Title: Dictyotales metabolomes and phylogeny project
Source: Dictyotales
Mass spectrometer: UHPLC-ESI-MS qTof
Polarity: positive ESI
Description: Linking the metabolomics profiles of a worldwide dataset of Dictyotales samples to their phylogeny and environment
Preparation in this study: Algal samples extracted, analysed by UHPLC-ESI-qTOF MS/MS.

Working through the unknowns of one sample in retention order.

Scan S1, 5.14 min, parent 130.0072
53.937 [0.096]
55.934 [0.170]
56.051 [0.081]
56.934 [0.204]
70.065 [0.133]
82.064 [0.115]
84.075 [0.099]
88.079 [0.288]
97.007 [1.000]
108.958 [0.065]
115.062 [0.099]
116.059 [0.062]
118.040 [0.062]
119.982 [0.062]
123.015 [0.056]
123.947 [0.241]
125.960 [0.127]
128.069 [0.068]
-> Not annotated.

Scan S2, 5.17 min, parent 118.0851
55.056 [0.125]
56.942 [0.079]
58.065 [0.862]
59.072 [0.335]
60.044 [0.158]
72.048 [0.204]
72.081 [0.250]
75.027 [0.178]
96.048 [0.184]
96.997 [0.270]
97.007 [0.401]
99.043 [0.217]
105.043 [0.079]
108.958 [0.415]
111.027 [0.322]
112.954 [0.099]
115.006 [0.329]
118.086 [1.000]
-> Precursor loses C2H4O2 to 58.065. Fragments with one fitting formula: 72.081 C4H10N+, 60.044 C2H6NO+, 58.065 C3H8N+.

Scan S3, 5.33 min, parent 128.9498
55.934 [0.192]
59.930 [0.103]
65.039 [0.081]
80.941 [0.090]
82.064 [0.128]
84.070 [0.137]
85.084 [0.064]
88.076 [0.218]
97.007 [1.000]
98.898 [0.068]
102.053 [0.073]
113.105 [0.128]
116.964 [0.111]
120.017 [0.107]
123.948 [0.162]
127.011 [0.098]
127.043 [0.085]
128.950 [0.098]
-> Tentative composition C2H3Cl2O2+. This scan alone may not settle the call. Much of the strong signal is not assigned to this ion.

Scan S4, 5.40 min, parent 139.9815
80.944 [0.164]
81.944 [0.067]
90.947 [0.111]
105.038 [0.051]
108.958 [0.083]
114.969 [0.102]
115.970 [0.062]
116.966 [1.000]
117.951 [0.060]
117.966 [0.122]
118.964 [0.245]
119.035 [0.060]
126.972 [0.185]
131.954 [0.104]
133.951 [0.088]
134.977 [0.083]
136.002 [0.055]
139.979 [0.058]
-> Likely inorganic or metal-containing ion.

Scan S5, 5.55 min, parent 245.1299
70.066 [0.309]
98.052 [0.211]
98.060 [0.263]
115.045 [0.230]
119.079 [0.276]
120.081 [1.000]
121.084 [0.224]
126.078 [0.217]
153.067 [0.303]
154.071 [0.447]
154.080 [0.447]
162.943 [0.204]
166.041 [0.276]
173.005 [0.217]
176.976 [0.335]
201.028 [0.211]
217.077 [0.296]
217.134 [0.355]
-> Fragments with one fitting formula: 120.081 C8H10N+, 70.066 C4H8N+. Possible markers: 120.081 (phenylalanine immonium), 70.066 (proline immonium).

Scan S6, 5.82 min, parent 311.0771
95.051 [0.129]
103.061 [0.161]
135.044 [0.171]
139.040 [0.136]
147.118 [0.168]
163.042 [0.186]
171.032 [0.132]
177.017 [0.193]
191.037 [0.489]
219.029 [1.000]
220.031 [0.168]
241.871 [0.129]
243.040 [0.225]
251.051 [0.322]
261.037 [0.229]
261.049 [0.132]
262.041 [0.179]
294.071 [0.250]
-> No annotation.

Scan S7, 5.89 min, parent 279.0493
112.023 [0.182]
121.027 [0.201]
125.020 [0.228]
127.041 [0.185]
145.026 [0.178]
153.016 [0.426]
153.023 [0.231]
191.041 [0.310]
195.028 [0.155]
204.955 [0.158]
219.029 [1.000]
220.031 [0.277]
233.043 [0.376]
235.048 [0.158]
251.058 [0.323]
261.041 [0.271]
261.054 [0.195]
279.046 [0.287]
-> Composition C13H11O7+; not identified further. Much of the strong signal is not assigned to this ion.

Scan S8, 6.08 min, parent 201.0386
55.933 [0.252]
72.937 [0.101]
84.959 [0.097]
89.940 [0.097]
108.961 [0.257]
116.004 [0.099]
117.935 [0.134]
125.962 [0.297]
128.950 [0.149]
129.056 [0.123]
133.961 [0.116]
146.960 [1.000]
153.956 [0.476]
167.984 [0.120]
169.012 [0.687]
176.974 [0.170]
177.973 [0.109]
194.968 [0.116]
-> Likely inorganic or metal-containing ion.

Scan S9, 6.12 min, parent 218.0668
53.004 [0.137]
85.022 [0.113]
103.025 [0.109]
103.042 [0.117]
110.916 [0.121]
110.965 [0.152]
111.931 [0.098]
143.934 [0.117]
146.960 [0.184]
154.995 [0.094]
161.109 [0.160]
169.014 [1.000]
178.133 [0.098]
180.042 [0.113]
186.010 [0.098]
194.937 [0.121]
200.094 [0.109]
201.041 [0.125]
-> Precursor loses NH3 to 201.041.

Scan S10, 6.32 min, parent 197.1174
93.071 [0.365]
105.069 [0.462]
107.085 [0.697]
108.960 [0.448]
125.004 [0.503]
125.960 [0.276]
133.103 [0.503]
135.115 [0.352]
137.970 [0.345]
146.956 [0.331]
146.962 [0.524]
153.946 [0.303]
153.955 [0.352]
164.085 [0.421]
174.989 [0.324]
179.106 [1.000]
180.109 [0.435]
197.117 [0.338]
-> [M+H]+ of C11H16O3; best candidate, uncertain: Loliolide, CC1(C)CC(O)CC2(C)OC(=O)C=C12. Much of the strong signal is not assigned to this ion.

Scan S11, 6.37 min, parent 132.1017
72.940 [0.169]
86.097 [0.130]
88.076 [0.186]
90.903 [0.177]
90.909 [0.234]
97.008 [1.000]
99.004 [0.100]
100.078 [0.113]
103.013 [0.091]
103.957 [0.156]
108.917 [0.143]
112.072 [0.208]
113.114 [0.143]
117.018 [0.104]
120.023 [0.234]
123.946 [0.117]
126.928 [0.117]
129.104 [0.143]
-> Composition C6H14NO2+; not identified further. Much of the strong signal is not assigned to this ion.

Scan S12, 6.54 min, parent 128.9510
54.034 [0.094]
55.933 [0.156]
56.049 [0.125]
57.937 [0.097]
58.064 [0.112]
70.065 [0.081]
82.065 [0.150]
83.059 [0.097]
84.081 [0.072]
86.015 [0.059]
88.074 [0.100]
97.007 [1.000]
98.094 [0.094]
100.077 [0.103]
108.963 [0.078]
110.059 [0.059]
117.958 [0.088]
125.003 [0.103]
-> Unassigned.

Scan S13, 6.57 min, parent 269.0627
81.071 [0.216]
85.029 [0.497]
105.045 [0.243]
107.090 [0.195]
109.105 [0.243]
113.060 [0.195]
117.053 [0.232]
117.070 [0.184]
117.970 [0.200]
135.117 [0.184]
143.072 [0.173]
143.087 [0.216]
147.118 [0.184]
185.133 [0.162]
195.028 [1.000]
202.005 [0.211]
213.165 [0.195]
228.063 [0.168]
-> Fragments with one fitting formula: 117.070 C9H9+, 113.060 C6H9O2+, 105.045 C6H5N2+, 85.029 C4H5O2+.

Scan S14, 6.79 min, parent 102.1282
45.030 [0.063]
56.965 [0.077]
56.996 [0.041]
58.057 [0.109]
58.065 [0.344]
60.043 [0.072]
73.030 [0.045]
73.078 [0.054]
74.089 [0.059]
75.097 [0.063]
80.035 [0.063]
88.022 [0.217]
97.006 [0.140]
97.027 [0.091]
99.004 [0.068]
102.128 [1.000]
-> Composition C6H16N+; not identified further. This scan alone may not settle the call.

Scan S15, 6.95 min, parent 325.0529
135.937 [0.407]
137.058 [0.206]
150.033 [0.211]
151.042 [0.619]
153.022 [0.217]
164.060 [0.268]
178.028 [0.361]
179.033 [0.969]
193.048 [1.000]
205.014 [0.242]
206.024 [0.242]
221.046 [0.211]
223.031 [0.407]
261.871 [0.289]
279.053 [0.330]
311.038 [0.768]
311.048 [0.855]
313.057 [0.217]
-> Tentative composition C14H13O9+. This scan alone may not settle the call. Much of the strong signal is not assigned to this ion.

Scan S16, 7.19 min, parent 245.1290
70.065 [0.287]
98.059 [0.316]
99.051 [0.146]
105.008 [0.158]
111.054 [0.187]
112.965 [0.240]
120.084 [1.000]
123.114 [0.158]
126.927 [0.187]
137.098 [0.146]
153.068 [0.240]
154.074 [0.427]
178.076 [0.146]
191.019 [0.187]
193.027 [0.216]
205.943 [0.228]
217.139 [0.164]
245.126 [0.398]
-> Tentative composition C14H17N2O2+. Much of the strong signal is not assigned to this ion.

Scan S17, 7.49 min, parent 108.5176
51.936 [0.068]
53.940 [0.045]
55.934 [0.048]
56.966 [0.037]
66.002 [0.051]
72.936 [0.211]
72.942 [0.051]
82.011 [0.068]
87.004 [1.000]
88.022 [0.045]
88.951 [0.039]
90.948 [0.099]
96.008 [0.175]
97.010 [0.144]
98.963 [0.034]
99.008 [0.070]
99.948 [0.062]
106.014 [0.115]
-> No confident match or formula.

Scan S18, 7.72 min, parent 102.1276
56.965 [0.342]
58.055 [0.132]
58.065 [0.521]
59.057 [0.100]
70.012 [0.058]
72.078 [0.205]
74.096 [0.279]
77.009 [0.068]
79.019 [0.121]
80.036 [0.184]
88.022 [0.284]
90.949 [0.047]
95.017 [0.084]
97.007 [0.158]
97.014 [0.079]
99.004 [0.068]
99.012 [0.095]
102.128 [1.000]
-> Composition C6H16N+; not identified further. This scan alone may not settle the call.

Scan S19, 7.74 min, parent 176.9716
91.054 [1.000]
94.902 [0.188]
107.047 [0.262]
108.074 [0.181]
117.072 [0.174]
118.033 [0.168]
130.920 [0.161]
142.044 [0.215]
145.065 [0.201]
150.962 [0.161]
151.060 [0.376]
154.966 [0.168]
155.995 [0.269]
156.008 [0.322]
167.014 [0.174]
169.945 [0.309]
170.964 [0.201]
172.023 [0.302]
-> No confident match or formula.

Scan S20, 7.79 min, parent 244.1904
55.054 [0.227] = C4H7+
81.069 [0.358] = C6H9+
83.085 [0.354] = C6H11+
93.071 [0.374] = C7H9+
95.086 [0.407] = C7H11+
97.067 [0.231]
97.102 [0.324] = C7H13+
107.086 [0.248] = C8H11+
120.083 [0.268]
124.111 [0.180] = C8H14N+
163.149 [0.462]
164.154 [0.214]
180.174 [0.604] = C12H22N+ loss of CH2O2 + H2O
181.158 [0.329] = C12H21O+ loss of CH5NO2
181.171 [0.214]
198.186 [0.252] = C12H24NO+ loss of CH2O2
226.182 [1.000]
227.181 [0.270]
-> Ion C13H26NO3+, likely [M+H]+ of C13H25NO3; structure open.
Ranked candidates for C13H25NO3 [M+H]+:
  13-amino-13-oxotridecanoic acid, NC(=O)CCCCCCCCCCCC(=O)O (in silico): 0.21
  something else: 0.79

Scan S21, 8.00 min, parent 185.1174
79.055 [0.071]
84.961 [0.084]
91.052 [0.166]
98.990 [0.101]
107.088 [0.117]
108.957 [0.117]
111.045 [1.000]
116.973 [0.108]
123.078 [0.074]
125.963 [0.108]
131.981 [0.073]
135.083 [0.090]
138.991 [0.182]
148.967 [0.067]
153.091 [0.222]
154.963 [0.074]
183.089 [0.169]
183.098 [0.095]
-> Composition C10H17O3+; not identified further. This scan alone may not settle the call.

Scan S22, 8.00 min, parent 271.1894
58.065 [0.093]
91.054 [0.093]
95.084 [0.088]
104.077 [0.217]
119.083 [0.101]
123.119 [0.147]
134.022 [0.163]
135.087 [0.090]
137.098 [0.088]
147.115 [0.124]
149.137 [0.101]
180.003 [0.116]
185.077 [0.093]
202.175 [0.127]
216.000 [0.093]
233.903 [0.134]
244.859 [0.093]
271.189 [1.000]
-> Fragments with one fitting formula: 58.065 C3H8N+.

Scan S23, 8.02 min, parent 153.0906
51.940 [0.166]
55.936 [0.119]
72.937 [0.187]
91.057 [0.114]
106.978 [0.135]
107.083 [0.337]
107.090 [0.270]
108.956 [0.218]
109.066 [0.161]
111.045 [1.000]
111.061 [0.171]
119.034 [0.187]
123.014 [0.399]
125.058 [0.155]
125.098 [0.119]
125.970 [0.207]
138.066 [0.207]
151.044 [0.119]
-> Composition C9H13O2+; not identified further. Much of the strong signal is not assigned to this ion.

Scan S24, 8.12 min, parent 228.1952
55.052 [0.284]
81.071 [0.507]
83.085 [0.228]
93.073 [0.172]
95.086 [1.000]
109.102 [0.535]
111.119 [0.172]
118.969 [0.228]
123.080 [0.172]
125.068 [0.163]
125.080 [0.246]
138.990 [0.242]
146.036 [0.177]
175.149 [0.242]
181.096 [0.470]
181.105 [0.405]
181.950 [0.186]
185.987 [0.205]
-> Composition C13H26NO2+; not identified further. Much of the strong signal is not assigned to this ion.

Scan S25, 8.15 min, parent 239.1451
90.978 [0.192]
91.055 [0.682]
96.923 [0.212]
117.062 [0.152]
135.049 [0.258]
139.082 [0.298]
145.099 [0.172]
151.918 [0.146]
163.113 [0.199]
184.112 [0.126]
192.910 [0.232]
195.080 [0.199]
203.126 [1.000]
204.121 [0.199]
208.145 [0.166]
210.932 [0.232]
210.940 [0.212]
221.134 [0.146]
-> Precursor loses H2O to 221.134. Fragments with one fitting formula: 91.055 C7H7+. Possible markers: 91.055 (benzyl or tropylium).
